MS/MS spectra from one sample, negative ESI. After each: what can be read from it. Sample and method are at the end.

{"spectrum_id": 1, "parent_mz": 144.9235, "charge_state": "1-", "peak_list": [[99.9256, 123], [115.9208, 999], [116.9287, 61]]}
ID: Reads as inorganic or metal-containing ion. Confidence 0.80. Elutes at 6.9 min. Energy setting: 57.

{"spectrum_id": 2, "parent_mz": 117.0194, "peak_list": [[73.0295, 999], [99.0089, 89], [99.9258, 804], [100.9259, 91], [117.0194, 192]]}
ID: Mass differences fit CO2 to 73.0295. Main product ions: 99.0089 C4H3O3-, 73.0295 C3H5O2-. Likely Succinic acid, O=C(O)CCC(=O)O (C4H6O4, [M-H]-). Confidence 0.75. Elutes at 6.9 min. Energy setting: 57.
Ranked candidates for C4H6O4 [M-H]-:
- 0.75 Succinic acid, O=C(O)CCC(=O)O
- 0.25 other

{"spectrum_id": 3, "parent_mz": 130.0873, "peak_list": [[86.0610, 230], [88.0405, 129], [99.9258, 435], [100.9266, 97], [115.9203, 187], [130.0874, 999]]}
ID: Fragment formulas: 88.0405 C3H6NO2-, 86.0610 C4H8NO-. Likely formula C6H13NO2 ([M-H]-, ion C6H12NO2-). The spectrum may be mixed. Elutes at 6.9 min. Energy setting: 57.

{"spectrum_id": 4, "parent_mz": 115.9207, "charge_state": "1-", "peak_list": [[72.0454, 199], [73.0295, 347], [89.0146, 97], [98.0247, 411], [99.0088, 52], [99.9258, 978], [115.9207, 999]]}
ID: No confident match or formula. Elutes at 6.9 min. Energy setting: 57.

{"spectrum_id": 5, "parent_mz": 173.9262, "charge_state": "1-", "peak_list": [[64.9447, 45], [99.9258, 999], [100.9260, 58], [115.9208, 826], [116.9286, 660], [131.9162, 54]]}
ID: Reads as metal adduct ion. Confidence 0.86. Elutes at 6.9 min. Energy setting: 57.

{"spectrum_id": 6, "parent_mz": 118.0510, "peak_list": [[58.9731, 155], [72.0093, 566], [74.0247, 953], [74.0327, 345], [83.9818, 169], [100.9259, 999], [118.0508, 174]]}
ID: Mass differences fit C2H6O to 72.0093. Elutes at 6.9 min. Energy setting: 57.

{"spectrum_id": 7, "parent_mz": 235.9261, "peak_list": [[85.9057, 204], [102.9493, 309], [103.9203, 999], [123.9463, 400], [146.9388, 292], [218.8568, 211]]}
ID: Reads as inorganic or metal-containing ion. Confidence 0.80. Elutes at 6.9 min. Energy setting: 57.

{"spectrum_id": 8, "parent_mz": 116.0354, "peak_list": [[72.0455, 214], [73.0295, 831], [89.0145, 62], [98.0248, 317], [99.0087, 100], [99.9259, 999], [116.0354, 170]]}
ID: Mass differences fit H2O to 98.0248, HNCO to 73.0295. Ion formula C4H6NO3-; adduct and structure open. Confidence 1.00. The spectrum may be mixed. Elutes at 6.9 min. Energy setting: 57.

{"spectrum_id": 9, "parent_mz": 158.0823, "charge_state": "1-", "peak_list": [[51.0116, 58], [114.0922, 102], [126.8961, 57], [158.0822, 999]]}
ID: Mass differences fit CO2 to 114.0922. Likely formula C7H13NO3 ([M-H]-, ion C7H12NO3-). Confidence 0.83. Elutes at 6.9 min. Energy setting: 57.

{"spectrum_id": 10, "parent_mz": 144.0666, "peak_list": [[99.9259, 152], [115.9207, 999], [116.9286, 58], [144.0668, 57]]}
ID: Best ion formula, uncertain: C6H10NO3-. This scan alone may not settle the call. Some main peaks are unassigned, so the spectrum may be mixed. Elutes at 6.9 min. Energy setting: 57.

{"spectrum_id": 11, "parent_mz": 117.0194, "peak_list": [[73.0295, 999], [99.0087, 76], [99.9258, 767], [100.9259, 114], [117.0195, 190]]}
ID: Mass differences fit CO2 to 73.0295. Assigned ions: 99.0087 C4H3O3-, 73.0295 C3H5O2-. Likely Succinic acid, O=C(O)CCC(=O)O (C4H6O4, [M-H]-). Confidence 0.75. Elutes at 6.9 min. Energy setting: 57.
Ranked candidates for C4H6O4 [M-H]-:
- 0.75 Succinic acid, O=C(O)CCC(=O)O
- 0.25 other

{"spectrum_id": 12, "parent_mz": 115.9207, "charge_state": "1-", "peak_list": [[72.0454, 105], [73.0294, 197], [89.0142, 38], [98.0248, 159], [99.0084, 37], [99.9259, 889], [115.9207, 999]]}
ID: Not annotated. Elutes at 6.9 min. Energy setting: 57.

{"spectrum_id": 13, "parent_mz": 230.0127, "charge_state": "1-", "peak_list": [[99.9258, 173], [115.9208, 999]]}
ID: Reads as inorganic or metal-containing ion. This scan alone may not settle the call. Confidence 0.78. Elutes at 7.0 min. Energy setting: 57.

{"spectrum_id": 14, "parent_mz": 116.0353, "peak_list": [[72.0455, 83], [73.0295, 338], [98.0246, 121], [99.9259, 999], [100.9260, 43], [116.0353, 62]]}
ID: Mass differences fit HNCO to 73.0295. Peaks explained: 98.0246 C4H4NO2-, 73.0295 C3H5O2-, 72.0455 C3H6NO-. Ion formula C4H6NO3-; adduct and structure open. The spectrum may be mixed. Elutes at 7.0 min. Energy setting: 57.

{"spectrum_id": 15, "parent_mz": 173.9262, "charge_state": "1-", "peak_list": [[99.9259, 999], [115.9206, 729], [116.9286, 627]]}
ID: Reads as metal adduct ion. Confidence 0.86. Elutes at 7.0 min. Energy setting: 57.

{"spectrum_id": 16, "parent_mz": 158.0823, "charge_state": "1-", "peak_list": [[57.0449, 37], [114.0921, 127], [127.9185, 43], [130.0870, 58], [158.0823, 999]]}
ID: Mass differences fit CO to 130.0870, CO2 to 114.0921. Main product ions: 130.0870 C6H12NO2-, 114.0921 C6H12NO-. Likely formula C7H13NO3 ([M-H]-, ion C7H12NO3-). Confidence 0.90. Elutes at 7.0 min. Energy setting: 57.
Ranked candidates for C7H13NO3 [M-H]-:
- 0.19 2-formamido-4-methylpentanoic acid, CC(C)CC(NC=O)C(=O)O
- 0.05 5-formamido-2-methylpentanoic acid, CC(CCCNC=O)C(=O)O
- 0.04 4-formamido-2,2-dimethylbutanoic acid, CC(C)(CCNC=O)C(=O)O
- 0.72 other

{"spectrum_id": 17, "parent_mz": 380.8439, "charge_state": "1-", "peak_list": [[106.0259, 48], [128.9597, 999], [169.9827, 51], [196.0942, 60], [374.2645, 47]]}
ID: Reads as inorganic or metal-containing ion. Confidence 0.65. Elutes at 7.0 min. Energy setting: 57.

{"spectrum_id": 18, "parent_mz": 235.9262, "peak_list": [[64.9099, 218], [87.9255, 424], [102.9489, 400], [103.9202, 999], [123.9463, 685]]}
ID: Reads as inorganic or metal-containing ion. Confidence 0.65. Elutes at 7.0 min. Energy setting: 57.

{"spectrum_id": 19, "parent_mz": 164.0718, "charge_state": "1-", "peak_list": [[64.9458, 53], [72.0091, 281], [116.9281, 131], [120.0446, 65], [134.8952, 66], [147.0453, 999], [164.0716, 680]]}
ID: Mass differences fit NH3 to 147.0453. Fragments: 147.0453 C9H7O2-, 72.0091 C2H2NO2-. Likely Phenylalanine, NC(Cc1ccccc1)C(=O)O (C9H11NO2, [M-H]-). Confidence 0.87. Elutes at 7.0 min. Energy setting: 57.
Ranked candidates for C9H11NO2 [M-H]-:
- 0.87 Phenylalanine, NC(Cc1ccccc1)C(=O)O
- 0.13 other

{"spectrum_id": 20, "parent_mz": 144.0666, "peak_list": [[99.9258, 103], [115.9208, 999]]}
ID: Best ion formula, uncertain: C6H10NO3-. This scan alone may not settle the call. Some main peaks are unassigned, so the spectrum may be mixed. Elutes at 7.0 min. Energy setting: 57.

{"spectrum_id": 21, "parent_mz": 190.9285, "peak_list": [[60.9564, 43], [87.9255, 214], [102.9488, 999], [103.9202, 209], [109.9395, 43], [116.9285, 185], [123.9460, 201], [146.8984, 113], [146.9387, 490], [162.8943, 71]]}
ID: Reads as inorganic or metal-containing ion. Confidence 0.80. Elutes at 7.0 min. Energy setting: 57.

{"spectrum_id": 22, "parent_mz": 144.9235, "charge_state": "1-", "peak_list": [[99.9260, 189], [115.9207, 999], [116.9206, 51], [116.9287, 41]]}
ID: Reads as inorganic or metal-containing ion. Confidence 0.80. Elutes at 7.0 min. Energy setting: 57.

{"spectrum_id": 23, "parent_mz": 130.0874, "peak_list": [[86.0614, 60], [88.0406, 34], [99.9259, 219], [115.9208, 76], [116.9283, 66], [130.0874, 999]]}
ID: Mass differences fit C3H6 to 88.0406. Ion formula C6H12NO2-; adduct and structure open. This scan alone may not settle the call. Elutes at 7.0 min. Energy setting: 57.

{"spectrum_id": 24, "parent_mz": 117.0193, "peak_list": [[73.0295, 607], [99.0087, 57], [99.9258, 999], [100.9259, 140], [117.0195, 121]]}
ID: Mass differences fit CO2 to 73.0295. Likely Succinic acid, O=C(O)CCC(=O)O (C4H6O4, [M-H]-). The spectrum may be mixed. Elutes at 7.0 min. Energy setting: 57.

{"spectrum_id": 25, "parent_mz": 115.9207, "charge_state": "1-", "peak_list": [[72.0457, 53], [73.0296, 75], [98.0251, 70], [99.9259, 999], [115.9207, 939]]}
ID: No annotation. Elutes at 7.0 min. Energy setting: 57.

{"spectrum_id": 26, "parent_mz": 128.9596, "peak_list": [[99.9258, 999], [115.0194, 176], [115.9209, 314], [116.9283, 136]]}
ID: Reads as inorganic or metal-containing ion. Confidence 0.80. Elutes at 7.0 min. Energy setting: 57.

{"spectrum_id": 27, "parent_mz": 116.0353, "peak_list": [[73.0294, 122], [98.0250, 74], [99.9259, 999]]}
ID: Ion formula C4H6NO3-; adduct and structure open. Some main peaks are unassigned, so the spectrum may be mixed. The spectrum may be mixed. Elutes at 7.0 min. Energy setting: 57.

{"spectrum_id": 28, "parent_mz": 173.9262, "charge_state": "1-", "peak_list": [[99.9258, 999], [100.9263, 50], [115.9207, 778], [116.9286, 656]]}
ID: Reads as metal adduct ion. Confidence 0.86. Elutes at 7.1 min. Energy setting: 57.

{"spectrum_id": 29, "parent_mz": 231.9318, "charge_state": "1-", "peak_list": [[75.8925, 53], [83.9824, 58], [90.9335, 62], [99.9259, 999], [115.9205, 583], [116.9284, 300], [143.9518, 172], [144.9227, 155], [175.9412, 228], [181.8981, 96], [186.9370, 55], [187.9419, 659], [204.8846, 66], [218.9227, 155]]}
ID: Reads as inorganic or metal-containing ion. Confidence 0.80. Elutes at 7.1 min. Energy setting: 57.

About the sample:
Source given for the study: Eggerthella lenta
Acquired on: Thermo Q Exactive HF hybrid Orbitrap
This injection: arg group: HR; time point: TP3; chromatography: HILIC; ACQUITY UPLC BEH Amide (150 x 2.1mm,1.7um); material: Bacterial culture supernatant; time: 44
Title: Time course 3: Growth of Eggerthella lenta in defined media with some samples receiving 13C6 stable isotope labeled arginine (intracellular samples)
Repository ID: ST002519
